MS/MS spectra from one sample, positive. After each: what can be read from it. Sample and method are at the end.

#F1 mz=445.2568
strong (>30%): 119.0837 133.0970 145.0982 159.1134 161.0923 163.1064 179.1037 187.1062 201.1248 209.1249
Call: Tentative composition C26H37O6+. Much of the strong signal is not assigned to this ion. Elutes at 4.1 min.

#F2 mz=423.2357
strong (>30%): 421.2238 423.2331 [C21H36NaO7+ (precursor)]
medium (5-30%): 131.0847 [C10H11+] 133.1001 147.1147 153.0902 [C9H13O2+] 167.1055 171.1152 185.1293 207.1348 [C11H20NaO2+]
Call: Tentative composition C21H36NaO7+. A better scan would help confirm this. Elutes at 4.1 min.

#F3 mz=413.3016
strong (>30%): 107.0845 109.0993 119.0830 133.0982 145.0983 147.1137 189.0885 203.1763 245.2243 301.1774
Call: Candidate ion formulas, none certain: C25H42NaO3+ (score 0.50, explains 82%). Elutes at 4.1 min.

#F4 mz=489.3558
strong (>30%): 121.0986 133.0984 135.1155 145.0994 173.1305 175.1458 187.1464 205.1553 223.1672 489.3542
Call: Ion formula C30H49O5+; adduct and structure open. A better scan would help confirm this. Much of the strong signal is not assigned to this ion. Elutes at 4.2 min.

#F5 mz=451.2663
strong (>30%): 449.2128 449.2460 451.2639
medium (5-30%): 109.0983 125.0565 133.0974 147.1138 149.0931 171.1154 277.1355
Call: Tentative composition C23H40NaO7+. Elutes at 4.2 min.

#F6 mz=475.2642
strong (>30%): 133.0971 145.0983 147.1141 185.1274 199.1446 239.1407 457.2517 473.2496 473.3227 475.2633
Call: Tentative composition C25H40NaO7+. A better scan would help confirm this. Elutes at 4.2 min.

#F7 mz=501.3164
strong (>30%): 201.1232 483.3045 501.3174 [C28H46NaO6+ (precursor)]
medium (5-30%): 107.0827 119.0826 121.0982 159.1156 161.0934 [C9H14NaO+] 185.1304 213.1257 [C13H18NaO+]
Call: Tentative composition C28H46NaO6+. A better scan would help confirm this. Elutes at 4.2 min.

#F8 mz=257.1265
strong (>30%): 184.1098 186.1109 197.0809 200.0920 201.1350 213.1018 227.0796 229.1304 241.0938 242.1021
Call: Ion formula C15H17N2O2+; adduct and structure open. A better scan would help confirm this. Much of the strong signal is not assigned to this ion. Elutes at 4.2 min.

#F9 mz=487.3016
strong (>30%): 119.0829 123.0759 159.1155 161.0908 173.1289 185.1286 187.1076 187.1449 189.1248 [C11H18NaO+] 199.1485 [C15H19+]
Call: Tentative composition C27H44NaO6+. Elutes at 4.3 min.

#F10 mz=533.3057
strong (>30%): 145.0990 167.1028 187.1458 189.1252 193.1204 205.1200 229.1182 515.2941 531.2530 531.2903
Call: Tentative composition C28H46NaO8+. A better scan would help confirm this. Elutes at 4.3 min.

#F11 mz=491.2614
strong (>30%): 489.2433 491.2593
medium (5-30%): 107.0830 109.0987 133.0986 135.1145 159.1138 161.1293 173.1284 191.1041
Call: Small ions: 173.1284 C8H17N2O2+. Elutes at 4.3 min.

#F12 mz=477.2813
strong (>30%): 131.0823 133.0990 145.1001 147.1137 159.1152 161.0955 [C11H13O+] 173.1305 175.1082 [C10H16NaO+] 185.1303 475.2333
Call: Tentative composition C25H42NaO7+. Elutes at 4.3 min.

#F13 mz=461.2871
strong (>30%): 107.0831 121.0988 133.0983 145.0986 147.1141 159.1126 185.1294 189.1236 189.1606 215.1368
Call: Tentative composition C27H41O6+. A better scan would help confirm this. Much of the strong signal is not assigned to this ion. Elutes at 4.3 min.

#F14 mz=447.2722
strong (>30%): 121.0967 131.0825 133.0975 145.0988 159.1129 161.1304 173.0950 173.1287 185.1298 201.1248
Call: Tentative composition C26H39O6+. A better scan would help confirm this. Much of the strong signal is not assigned to this ion. Elutes at 4.4 min.

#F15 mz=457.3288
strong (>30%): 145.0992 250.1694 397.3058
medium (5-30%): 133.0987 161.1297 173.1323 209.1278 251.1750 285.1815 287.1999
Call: Tentative composition C29H45O4+. A better scan would help confirm this. Much of the strong signal is not assigned to this ion. Elutes at 4.4 min.

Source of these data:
Source: Atta texana
Acquired on: maXis
Extract: dichloromethane-methanol (2:1)
Material: fungus garden
Setting: fungus garden layer D
Method: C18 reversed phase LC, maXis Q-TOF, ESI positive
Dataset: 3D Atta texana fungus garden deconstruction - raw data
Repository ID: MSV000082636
